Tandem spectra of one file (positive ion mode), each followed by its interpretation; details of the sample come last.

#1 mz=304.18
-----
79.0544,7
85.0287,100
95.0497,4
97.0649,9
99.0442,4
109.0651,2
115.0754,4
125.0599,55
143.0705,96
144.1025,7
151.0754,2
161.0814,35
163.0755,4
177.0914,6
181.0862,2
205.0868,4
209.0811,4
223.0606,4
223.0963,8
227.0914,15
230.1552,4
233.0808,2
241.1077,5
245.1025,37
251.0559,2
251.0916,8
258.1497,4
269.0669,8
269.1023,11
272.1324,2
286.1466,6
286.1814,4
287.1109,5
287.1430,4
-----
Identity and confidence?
Fragments with one fitting formula: 144.1025 C7H14NO2+, 125.0599 C7H9O2+, 97.0649 C6H9O+, 85.0287 C4H5O2+, 79.0544 C6H7+. Elutes at 160 s.

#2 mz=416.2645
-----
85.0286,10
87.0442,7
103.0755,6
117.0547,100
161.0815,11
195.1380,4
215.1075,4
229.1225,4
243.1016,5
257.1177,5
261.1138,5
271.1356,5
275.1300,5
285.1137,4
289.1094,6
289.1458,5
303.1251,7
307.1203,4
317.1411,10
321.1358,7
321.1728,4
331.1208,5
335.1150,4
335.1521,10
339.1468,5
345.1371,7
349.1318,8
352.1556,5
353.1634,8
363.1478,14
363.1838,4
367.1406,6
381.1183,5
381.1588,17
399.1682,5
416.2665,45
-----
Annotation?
Fragments with one fitting formula: 117.0547 C5H9O3+, 103.0755 C5H11O2+, 87.0442 C4H7O2+, 85.0286 C4H5O2+. Elutes at 313 s.

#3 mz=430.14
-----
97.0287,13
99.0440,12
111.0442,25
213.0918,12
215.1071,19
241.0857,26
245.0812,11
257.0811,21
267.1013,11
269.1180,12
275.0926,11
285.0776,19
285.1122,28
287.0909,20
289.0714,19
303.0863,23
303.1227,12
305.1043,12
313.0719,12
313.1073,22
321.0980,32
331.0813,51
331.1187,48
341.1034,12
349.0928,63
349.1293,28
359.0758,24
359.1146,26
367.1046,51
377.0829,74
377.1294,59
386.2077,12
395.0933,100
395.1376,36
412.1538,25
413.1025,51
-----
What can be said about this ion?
Fragments with one fitting formula: 111.0442 C6H7O2+, 99.0440 C5H7O2+, 97.0287 C5H5O2+. Elutes at 132 s.

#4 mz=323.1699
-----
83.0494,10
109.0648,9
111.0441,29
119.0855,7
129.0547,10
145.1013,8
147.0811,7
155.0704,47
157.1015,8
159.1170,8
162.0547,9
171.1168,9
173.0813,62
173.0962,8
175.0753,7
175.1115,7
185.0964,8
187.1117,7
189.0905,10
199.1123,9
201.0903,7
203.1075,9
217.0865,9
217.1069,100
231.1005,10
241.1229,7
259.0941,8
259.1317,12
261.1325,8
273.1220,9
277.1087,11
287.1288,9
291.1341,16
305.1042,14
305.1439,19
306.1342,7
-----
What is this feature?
Fragments with one fitting formula: 157.1015 C12H13+, 129.0547 C6H9O3+, 119.0855 C9H11+, 111.0441 C6H7O2+, 109.0648 C7H9O+, 83.0494 C5H7O+. Elutes at 251 s.

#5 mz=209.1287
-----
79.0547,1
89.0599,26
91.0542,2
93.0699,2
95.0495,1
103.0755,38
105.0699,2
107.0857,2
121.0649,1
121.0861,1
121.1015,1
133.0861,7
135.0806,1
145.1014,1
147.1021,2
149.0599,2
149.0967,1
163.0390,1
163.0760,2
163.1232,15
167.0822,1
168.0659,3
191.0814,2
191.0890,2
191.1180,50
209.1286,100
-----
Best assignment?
Fragments with one fitting formula: 163.1232 C10H15N2+, 103.0755 C5H11O2+, 89.0599 C4H9O2+. Commonly read as 89.0599 (polyethylene glycol unit), though other structures fit. Elutes at 162 s.

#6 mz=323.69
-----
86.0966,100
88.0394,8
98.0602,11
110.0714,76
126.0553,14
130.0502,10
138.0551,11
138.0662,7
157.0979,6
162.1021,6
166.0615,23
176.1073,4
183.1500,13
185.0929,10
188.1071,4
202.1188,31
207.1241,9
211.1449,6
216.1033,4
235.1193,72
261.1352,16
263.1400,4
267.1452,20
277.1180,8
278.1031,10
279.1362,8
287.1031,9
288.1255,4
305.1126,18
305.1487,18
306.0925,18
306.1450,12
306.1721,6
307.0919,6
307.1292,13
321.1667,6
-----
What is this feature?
Fragments with one fitting formula: 110.0714 C5H8N3+, 98.0602 C5H8NO+, 88.0394 C3H6NO2+, 86.0966 C5H12N+. Commonly read as 110.0714 (histidine immonium), 86.0966 (leucine or isoleucine immonium), though other structures fit. Elutes at 119 s.

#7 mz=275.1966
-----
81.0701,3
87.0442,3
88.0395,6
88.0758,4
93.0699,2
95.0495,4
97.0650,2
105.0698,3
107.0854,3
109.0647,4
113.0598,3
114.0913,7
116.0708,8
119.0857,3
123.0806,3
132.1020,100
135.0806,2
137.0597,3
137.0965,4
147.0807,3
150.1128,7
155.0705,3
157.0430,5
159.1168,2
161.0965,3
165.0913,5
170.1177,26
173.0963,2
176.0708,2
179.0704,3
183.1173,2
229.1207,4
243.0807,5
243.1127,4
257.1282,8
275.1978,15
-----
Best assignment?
Fragments with one fitting formula: 170.1177 C9H16NO2+, 150.1128 C6H16NO3+, 132.1020 C6H14NO2+, 116.0708 C5H10NO2+, 114.0913 C6H12NO+, 88.0395 C3H6NO2+. Elutes at 223 s.

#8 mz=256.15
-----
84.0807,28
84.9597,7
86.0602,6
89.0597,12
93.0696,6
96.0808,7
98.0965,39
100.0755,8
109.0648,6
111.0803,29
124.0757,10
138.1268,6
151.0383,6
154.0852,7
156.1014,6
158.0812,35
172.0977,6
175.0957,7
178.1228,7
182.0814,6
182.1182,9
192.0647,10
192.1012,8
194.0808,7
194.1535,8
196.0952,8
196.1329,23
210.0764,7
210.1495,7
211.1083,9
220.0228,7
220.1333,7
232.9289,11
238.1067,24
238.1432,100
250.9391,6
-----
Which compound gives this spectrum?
Fragments with one fitting formula: 100.0755 C5H10NO+, 98.0965 C6H12N+, 89.0597 C4H9O2+, 84.0807 C5H10N+. Commonly read as 84.0807 (lysine or pipecolate immonium), though other structures fit. Elutes at 90 s.

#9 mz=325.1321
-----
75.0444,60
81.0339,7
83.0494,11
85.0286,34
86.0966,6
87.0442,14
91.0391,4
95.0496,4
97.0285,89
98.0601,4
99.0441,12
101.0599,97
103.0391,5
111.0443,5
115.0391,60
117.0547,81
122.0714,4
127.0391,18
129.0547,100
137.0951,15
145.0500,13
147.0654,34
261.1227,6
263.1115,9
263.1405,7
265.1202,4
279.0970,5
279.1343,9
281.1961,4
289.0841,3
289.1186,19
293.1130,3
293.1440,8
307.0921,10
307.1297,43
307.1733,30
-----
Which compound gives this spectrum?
Fragments with one fitting formula: 147.0654 C6H11O4+, 145.0500 C6H9O4+, 129.0547 C6H9O3+, 127.0391 C6H7O3+, 117.0547 C5H9O3+, 115.0391 C5H7O3+, 103.0391 C4H7O3+, 101.0599 C5H9O2+, 99.0441 C5H7O2+, 97.0285 C5H5O2+, 87.0442 C4H7O2+, 86.0966 C5H12N+, 85.0286 C4H5O2+, 83.0494 C5H7O+, 81.0339 C5H5O+, 75.0444 C3H7O2+. Elutes at 39 s.

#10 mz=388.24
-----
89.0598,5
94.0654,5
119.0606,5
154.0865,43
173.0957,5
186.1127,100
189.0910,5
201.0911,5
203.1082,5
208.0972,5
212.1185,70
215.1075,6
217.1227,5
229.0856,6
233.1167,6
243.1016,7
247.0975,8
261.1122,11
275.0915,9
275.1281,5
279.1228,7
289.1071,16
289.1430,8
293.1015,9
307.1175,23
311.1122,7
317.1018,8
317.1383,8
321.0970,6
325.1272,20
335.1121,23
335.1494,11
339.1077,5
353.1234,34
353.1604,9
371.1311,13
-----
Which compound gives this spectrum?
Fragments with one fitting formula: 154.0865 C8H12NO2+, 119.0606 C7H7N2+, 94.0654 C6H8N+. Elutes at 246 s.

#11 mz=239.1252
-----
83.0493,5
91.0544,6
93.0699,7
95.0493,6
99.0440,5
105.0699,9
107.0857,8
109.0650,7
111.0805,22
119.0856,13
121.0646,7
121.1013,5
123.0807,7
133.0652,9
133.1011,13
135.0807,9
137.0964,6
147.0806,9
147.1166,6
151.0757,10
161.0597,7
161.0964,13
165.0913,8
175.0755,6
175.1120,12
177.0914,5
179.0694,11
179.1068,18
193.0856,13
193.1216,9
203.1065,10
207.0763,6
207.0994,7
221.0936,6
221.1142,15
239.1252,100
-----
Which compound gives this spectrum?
Fragments with one fitting formula: 165.0913 C10H13O2+, 111.0805 C7H11O+, 99.0440 C5H7O2+, 83.0493 C5H7O+. Elutes at 248 s.

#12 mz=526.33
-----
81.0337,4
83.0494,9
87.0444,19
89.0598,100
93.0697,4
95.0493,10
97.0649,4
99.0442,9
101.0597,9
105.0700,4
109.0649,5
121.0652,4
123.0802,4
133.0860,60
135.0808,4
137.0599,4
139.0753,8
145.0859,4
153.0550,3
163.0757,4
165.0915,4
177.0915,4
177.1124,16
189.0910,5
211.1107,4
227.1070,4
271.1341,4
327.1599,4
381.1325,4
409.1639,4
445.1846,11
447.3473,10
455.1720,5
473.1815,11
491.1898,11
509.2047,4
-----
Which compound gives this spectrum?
Fragments with one fitting formula: 133.0860 C6H13O3+, 109.0649 C7H9O+, 101.0597 C5H9O2+, 99.0442 C5H7O2+, 95.0493 C6H7O+, 89.0598 C4H9O2+, 87.0444 C4H7O2+, 83.0494 C5H7O+. Commonly read as 133.0860 (polyethylene glycol unit), 89.0598 (polyethylene glycol unit), though other structures fit. Elutes at 321 s.

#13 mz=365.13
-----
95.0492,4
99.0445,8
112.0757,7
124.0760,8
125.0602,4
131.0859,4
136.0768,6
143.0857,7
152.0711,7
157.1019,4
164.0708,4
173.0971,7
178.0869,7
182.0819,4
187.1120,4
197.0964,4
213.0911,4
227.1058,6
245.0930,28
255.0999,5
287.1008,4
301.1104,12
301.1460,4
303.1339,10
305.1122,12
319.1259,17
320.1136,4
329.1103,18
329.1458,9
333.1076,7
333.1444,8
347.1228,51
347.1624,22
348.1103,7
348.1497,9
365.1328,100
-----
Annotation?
Likely metal adduct ion. Elutes at 161 s.

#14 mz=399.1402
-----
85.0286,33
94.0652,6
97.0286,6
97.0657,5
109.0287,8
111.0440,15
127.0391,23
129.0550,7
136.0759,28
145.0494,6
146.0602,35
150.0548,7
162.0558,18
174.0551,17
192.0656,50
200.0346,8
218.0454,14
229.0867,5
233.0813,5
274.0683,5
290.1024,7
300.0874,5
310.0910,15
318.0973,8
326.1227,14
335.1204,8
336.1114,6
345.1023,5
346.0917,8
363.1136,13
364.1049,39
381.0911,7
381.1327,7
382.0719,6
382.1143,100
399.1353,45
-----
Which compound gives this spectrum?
Fragments with one fitting formula: 136.0759 C8H10NO+, 129.0550 C6H9O3+, 127.0391 C6H7O3+, 111.0440 C6H7O2+, 109.0287 C6H5O2+, 97.0286 C5H5O2+, 94.0652 C6H8N+, 85.0286 C4H5O2+. Commonly read as 136.0759 (tyrosine immonium), though other structures fit. Elutes at 89 s.

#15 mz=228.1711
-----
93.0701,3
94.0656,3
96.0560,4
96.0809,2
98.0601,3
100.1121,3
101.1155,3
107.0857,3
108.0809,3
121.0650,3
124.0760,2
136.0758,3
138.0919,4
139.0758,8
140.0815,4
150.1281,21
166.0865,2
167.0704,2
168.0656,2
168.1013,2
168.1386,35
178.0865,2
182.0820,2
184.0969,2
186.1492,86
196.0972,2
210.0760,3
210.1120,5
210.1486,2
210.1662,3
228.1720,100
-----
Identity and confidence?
Fragments with one fitting formula: 168.1386 C10H18NO+, 150.1281 C10H16N+, 139.0758 C8H11O2+, 138.0919 C8H12NO+. Elutes at 193 s.

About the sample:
Source given for the study: environmental samples
MS platform: Q Exactive
Setting: coral reef, Moorea
Material: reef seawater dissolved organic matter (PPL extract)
Extract: solid-phase extraction (PPL)
Dataset: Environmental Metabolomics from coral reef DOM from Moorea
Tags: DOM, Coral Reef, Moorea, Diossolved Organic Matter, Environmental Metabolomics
